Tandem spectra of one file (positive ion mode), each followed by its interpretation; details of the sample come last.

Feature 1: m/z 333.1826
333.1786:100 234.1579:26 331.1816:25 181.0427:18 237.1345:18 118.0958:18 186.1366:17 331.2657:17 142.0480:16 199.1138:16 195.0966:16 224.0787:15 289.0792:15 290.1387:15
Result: Tentative composition C18H25N2O4+. A better scan would help confirm this. It comes off at 3.7 min.

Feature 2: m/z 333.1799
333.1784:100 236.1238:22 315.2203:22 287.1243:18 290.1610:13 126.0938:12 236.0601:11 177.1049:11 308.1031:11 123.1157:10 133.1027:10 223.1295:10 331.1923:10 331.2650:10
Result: Tentative composition C16H26N2NaO4+. A better scan would help confirm this. It comes off at 3.7 min.

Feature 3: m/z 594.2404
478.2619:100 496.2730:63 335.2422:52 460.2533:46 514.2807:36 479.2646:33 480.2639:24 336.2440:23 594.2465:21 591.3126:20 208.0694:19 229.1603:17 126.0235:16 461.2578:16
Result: Tentative composition C26H44NO10S2+. Class: Steroids and steroid derivatives. (p = 0.81). It comes off at 3.7 min.
Candidates for C26H43NO10S2 [M+H]+, with the chance of each: 0.19 Taurocholenate sulfate, CC(C=CC(=O)NCCS(=O)(=O)O)C1CCC2C3C(O)CC4CC(OS(=O)(=O)O)CCC4(C)C3CC(O)C12C; 0.18 CC(CCC(=O)NCCS(=O)(=O)O)C1CCC2C3C(O)C=C4CC(OS(=O)(=O)O)CCC4(C)C3CC(O)C12C; 0.63 other
Peak formulas, by exact mass: 594.2465: C26H44NO10S2+ precursor; 514.2807: C26H44NO7S+ (SO3 lost); 496.2730: C26H42NO6S+ (H2O4S lost); 126.0235: C2H8NO3S+

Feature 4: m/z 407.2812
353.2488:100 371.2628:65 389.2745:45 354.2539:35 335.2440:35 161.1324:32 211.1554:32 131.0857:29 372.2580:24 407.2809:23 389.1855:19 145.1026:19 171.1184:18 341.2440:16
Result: Losses from the precursor: 2 H2O to 371.2628, 3 H2O to 353.2488. Small ions: 131.0857 C10H11+. Formula: undetermined. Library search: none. It comes off at 3.7 min.

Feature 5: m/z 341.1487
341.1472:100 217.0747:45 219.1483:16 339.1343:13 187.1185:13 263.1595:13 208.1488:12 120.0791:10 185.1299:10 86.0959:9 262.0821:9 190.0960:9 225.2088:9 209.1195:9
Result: C17H22N2NaO4+; most likely C17H22N2O4 as [M+Na]+. No structure assigned. Another ion of the same compound would help confirm this. (p = 0.72). It comes off at 3.8 min.
Peak formulas, by exact mass: 341.1472: C17H22N2NaO4+ precursor; 217.0747: C15H9N2+ (C2H13NaO4 lost); 187.1185: C10H16N2Na+ (C7H6O4 lost); 86.0959: C5H12N+

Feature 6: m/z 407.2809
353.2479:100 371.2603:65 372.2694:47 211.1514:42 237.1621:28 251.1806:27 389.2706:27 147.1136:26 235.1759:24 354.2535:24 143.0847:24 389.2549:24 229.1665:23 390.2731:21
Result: Composition C24H39O5+; not identified further. Much of the strong signal is not assigned to this ion. It comes off at 3.8 min.

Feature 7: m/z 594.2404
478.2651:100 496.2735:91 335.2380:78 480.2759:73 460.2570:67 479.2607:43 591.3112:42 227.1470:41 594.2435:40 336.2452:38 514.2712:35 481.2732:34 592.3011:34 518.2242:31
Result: Tentative composition C26H44NO10S2+. (p = 0.58). It comes off at 3.8 min.
Candidates for C26H43NO10S2 [M+H]+, with the chance of each: 0.14 Taurocholenate sulfate, CC(C=CC(=O)NCCS(=O)(=O)O)C1CCC2C3C(O)CC4CC(OS(=O)(=O)O)CCC4(C)C3CC(O)C12C; 0.11 CC(CCC(=O)NCCS(=O)(=O)O)C1CCC2C3C(O)C=C4CC(OS(=O)(=O)O)CCC4(C)C3CC(O)C12C; 0.75 other
Peak formulas, by exact mass: 594.2435: C26H44NO10S2+ precursor; 518.2242: C24H40NO7S2+ (C2H4O3 lost); 496.2735: C26H42NO6S+ (H2O4S lost); 479.2607: C26H39O8+ (H5NO2S2 lost); 227.1470: C13H23OS+

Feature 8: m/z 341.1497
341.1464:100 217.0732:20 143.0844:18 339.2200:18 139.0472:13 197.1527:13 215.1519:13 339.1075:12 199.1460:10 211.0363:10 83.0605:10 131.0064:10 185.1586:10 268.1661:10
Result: Tentative composition C17H22N2NaO4+. Another ion of the same compound would help confirm this. It comes off at 3.8 min.

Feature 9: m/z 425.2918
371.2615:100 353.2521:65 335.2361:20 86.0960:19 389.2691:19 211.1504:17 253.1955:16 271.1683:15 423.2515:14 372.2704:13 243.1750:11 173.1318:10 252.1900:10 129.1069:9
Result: Losses from the precursor: 2 H2O to 389.2691, 3 H2O to 371.2615. Small ions: 86.0960 C5H12N+. Formula: undetermined. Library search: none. It comes off at 3.8 min.

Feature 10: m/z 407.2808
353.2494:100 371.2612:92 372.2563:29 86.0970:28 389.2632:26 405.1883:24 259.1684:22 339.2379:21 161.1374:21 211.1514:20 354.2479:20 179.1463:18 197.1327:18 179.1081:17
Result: Losses from the precursor: 2 H2O to 371.2612, 3 H2O to 353.2494. Small ions: 86.0970 C5H12N+. Formula: undetermined. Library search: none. It comes off at 3.8 min.

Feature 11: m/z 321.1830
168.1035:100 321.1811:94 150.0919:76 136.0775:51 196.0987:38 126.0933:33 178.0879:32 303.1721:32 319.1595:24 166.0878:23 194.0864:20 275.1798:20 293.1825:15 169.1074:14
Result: Tentative composition C17H25N2O4+. (p = 0.56). It comes off at 3.8 min.
Peak formulas, by exact mass: 321.1811: C17H25N2O4+ precursor; 303.1721: C17H23N2O3+ (H2O lost); 293.1825: C16H25N2O3+ (CO lost); 196.0987: C10H14NO3+ (C7H11NO lost); 178.0879: C10H12NO2+ (C7H13NO2 lost); 168.1035: C9H14NO2+ (C8H11NO2 lost); 166.0878: C9H12NO2+ (C8H13NO2 lost); 150.0919: C9H12NO+ (C8H13NO3 lost)

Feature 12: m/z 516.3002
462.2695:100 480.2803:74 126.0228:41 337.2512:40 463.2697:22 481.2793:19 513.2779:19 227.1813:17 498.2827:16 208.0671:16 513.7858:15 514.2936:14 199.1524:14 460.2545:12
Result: [M+H]+ of C26H45NO7S; best candidate, uncertain: taurohyocholic acid, CC(CCC(=O)NCCS(=O)(=O)O)C1CCC2C3C(O)C(O)C4CC(O)CCC4(C)C3CCC12C. (p = 0.52). It comes off at 3.8 min.
Candidates for C26H45NO7S [M+H]+, with the chance of each: 0.52 taurohyocholic acid, CC(CCC(=O)NCCS(=O)(=O)O)C1CCC2C3C(O)C(O)C4CC(O)CCC4(C)C3CCC12C; 0.07 CC(CCC(=O)NCCS(=O)(=O)O)C1CCC2C3CC(O)C4CC(O)CCC4(C)C3CC(O)C12C; 0.05 CC(CCC(=O)NCCS(=O)(=O)O)C1CCC2C3(O)CCC4CC(O)CCC4(C)C3CC(O)C12C; 0.36 other
Peak formulas, by exact mass: 498.2827: C26H44NO6S+ (H2O lost); 480.2803: C26H42NO5S+ (2 H2O lost); 463.2697: C23H43O7S+ (C3H3N lost); 462.2695: C26H40NO4S+ (3 H2O lost); 337.2512: C24H33O+ (C2H13NO6S lost); 199.1524: C12H23S+; 126.0228: C2H8NO3S+

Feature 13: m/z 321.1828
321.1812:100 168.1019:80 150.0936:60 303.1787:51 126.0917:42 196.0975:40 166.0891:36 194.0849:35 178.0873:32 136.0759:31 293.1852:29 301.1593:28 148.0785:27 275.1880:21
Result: Tentative composition C17H25N2O4+. A better scan would help confirm this. It comes off at 3.9 min.

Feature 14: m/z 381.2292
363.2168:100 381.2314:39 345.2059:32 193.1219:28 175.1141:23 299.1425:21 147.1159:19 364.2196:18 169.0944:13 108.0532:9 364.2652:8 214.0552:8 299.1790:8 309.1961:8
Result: Tentative composition C21H33O6+. A better scan would help confirm this. (p = 0.67). It comes off at 3.9 min.
Peak formulas, by exact mass: 363.2168: C21H31O5+ (H2O lost); 345.2059: C21H29O4+ (2 H2O lost); 193.1219: C12H17O2+ (C9H16O4 lost); 147.1159: C11H15+

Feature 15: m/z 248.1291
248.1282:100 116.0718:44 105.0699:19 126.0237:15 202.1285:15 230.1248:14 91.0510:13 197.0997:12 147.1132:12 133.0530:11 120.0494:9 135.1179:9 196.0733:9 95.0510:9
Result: C14H18NO3+; most likely C14H17NO3 as [M+H]+. No structure assigned. It comes off at 3.9 min.

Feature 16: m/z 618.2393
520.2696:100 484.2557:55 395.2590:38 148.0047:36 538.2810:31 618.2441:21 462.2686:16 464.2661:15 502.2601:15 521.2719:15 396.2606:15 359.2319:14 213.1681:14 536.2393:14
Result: Tentative composition C26H45NNaO10S2+. Class: Steroids and steroid derivatives. (p = 0.89). It comes off at 3.9 min.
Candidates for C26H45NO10S2 [M+Na]+, with the chance of each: 0.07 CC(CCC(=O)NCCS(=O)(=O)O)C1CCC2C3C(OS(=O)(=O)O)CC4CC(O)CCC4(C)C3CC(O)C12C; 0.04 CC(CCC(=O)NCCS(=O)(=O)O)C1CCC2(OS(=O)(=O)O)C3C(O)CC4CC(O)CCC4(C)C3CCC12C (in silico); 0.89 other
Peak formulas, by exact mass: 618.2441: C26H45NNaO10S2+ precursor; 538.2810: C26H45NNaO7S+ (SO3 lost); 520.2696: C26H43NNaO6S+ (H2O4S lost); 213.1681: C13H25S+

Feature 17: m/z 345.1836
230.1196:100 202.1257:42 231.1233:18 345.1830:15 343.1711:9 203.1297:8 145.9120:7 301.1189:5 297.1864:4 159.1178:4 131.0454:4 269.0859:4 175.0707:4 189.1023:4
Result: C19H25N2O4+; most likely C19H24N2O4 as [M+H]+. No structure assigned. A better scan would help confirm this. (p = 0.86). It comes off at 3.9 min.
Peak formulas, by exact mass: 345.1830: C19H25N2O4+ precursor; 301.1189: C16H17N2O4+ (C3H8 lost); 230.1196: C14H16NO2+ (C5H9NO2 lost); 175.0707: C6H11N2O4+ (C13H14 lost); 159.1178: C12H15+ (C7H10N2O4 lost); 131.0454: C4H7N2O3+

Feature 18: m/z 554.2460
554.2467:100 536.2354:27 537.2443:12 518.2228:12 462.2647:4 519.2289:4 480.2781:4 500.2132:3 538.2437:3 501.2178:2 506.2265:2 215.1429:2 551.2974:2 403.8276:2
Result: Losses from the precursor: H2O to 536.2354, 2 H2O to 518.2228, 3 H2O to 500.2132. Tentative formulas, best first: C31H35F3N3OS+ 0.33. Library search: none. It comes off at 3.9 min.

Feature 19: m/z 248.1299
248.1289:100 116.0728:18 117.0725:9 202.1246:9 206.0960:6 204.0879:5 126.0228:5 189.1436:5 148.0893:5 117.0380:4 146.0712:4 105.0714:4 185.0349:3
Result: Tentative composition C14H18NO3+. A better scan would help confirm this. It comes off at 3.9 min.

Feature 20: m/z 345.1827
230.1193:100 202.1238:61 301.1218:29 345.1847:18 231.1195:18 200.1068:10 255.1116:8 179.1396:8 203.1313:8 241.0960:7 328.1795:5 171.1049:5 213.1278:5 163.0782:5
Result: C19H25N2O4+; most likely C19H24N2O4 as [M+H]+. No structure assigned. A better scan would help confirm this. (p = 0.84). It comes off at 3.9 min.
Peak formulas, by exact mass: 345.1847: C19H25N2O4+ precursor; 255.1116: C15H15N2O2+ (C4H10O2 lost); 241.0960: C14H13N2O2+ (C5H12O2 lost); 230.1193: C14H16NO2+ (C5H9NO2 lost); 213.1278: C15H17O+ (C4H8N2O3 lost); 202.1238: C13H16NO+ (C6H9NO3 lost); 200.1068: C13H14NO+ (C6H11NO3 lost); 179.1396: C7H19N2O3+ (C12H6O lost)

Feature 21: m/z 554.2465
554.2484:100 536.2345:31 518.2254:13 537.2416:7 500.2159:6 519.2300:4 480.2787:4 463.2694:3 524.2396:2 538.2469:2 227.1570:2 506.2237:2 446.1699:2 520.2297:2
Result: Losses from the precursor: H2O to 536.2345, 2 H2O to 518.2254, 3 H2O to 500.2159. Formula: undetermined. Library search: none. It comes off at 3.9 min.

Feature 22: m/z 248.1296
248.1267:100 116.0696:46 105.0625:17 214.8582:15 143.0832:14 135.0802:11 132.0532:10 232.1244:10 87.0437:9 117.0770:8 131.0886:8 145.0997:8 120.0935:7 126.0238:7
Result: Composition C14H18NO3+; not identified further. A better scan would help confirm this. It comes off at 3.9 min.

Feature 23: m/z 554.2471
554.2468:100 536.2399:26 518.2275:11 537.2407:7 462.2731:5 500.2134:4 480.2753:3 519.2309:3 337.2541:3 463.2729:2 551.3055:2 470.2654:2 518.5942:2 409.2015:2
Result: Losses from the precursor: H2O to 536.2399, 2 H2O to 518.2275, 3 H2O to 500.2134. Formula: undetermined. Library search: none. It comes off at 3.9 min.

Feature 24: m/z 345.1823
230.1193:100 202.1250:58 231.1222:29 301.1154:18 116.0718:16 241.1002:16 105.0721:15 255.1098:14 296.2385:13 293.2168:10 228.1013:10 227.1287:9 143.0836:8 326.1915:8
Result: C19H25N2O4+; most likely C19H24N2O4 as [M+H]+. No structure assigned. A better scan would help confirm this. (p = 0.84). It comes off at 3.9 min.
Peak formulas, by exact mass: 301.1154: C16H17N2O4+ (C3H8 lost); 255.1098: C15H15N2O2+ (C4H10O2 lost); 230.1193: C14H16NO2+ (C5H9NO2 lost); 228.1013: C14H14NO2+ (C5H11NO2 lost); 227.1287: C12H19O4+ (C7H6N2 lost); 143.0836: C11H11+; 116.0718: C5H10NO2+

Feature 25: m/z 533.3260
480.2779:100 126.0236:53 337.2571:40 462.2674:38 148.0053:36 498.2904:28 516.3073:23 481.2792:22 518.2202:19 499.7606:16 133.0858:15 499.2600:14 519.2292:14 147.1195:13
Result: Tentatively Taurocholic acid, CC(CCC(=O)NCCS(=O)(=O)O)C1CCC2C3C(O)CC4CC(O)CCC4(C)C3CC(O)C12C or a related isomer (C26H45NO7S, [M+NH4]+). (p = 0.58). It comes off at 4.0 min.
Peak formulas, by exact mass: 498.2904: C26H44NO6S+ (H2O + NH3 lost); 480.2779: C26H42NO5S+ (2 H2O + NH3 lost); 462.2674: C26H40NO4S+ (H9NO3 lost); 148.0053: C4H6NO3S+; 147.1195: C8H19S+; 126.0236: C2H8NO3S+

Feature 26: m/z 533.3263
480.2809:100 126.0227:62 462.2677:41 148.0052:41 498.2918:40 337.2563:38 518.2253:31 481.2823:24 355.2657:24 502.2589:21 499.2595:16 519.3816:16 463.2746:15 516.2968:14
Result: Tentatively taurohyocholic acid, CC(CCC(=O)NCCS(=O)(=O)O)C1CCC2C3C(O)C(O)C4CC(O)CCC4(C)C3CCC12C or a related isomer (C26H45NO7S, [M+NH4]+). Class: Steroids and steroid derivatives. (p = 0.55). It comes off at 4.0 min.
Candidates for C26H45NO7S [M+NH4]+, with the chance of each: 0.14 taurohyocholic acid, CC(CCC(=O)NCCS(=O)(=O)O)C1CCC2C3C(O)C(O)C4CC(O)CCC4(C)C3CCC12C; 0.86 other
Peak formulas, by exact mass: 516.2968: C26H46NO7S+ (NH3 lost); 498.2918: C26H44NO6S+ (H2O + NH3 lost); 480.2809: C26H42NO5S+ (2 H2O + NH3 lost); 462.2677: C26H40NO4S+ (H9NO3 lost); 148.0052: C4H6NO3S+; 126.0227: C2H8NO3S+

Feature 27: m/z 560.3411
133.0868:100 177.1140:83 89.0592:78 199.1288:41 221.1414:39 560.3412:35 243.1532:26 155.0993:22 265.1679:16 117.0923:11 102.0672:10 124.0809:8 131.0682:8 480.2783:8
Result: Small ions: 117.0923 C6H13O2+, 89.0592 C4H9O2+. Formula: undetermined. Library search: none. It comes off at 4.0 min.

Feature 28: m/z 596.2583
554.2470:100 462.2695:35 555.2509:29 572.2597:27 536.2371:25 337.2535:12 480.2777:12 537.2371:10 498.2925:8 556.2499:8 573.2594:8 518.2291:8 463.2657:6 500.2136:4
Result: C26H46NO10S2+; most likely C26H45NO10S2 as [M+H]+. No structure assigned. (p = 0.87). It comes off at 4.0 min.
Candidates for C26H45NO10S2 [M+H]+, with the chance of each: 0.45 3-Sulfocholyltaurine, CC(CCC(=O)NCCS(=O)(=O)O)C1CCC2C3C(O)CC4CC(OS(=O)(=O)O)CCC4(C)C3CC(O)C12C; 0.07 CC(CCC(=O)NCCS(=O)(=O)O)C1CCC2C3C(OS(=O)(=O)O)CC4CC(O)CCC4(C)C3CC(O)C12C; 0.48 other
Peak formulas, by exact mass: 554.2470: C24H44NO9S2+ (C2H2O lost); 536.2371: C24H42NO8S2+ (C2H4O2 lost); 518.2291: C24H40NO7S2+ (C2H6O3 lost); 500.2136: C24H38NO6S2+ (C2H8O4 lost); 498.2925: C26H44NO6S+ (H2O4S lost)

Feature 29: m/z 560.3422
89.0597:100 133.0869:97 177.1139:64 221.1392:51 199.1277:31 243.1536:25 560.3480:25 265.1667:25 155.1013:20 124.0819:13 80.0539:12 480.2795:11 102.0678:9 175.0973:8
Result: Small ions: 89.0597 C4H9O2+. Formula: undetermined. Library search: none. It comes off at 4.1 min.

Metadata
Species: Mus musculus
Instrument: maXis
Preparation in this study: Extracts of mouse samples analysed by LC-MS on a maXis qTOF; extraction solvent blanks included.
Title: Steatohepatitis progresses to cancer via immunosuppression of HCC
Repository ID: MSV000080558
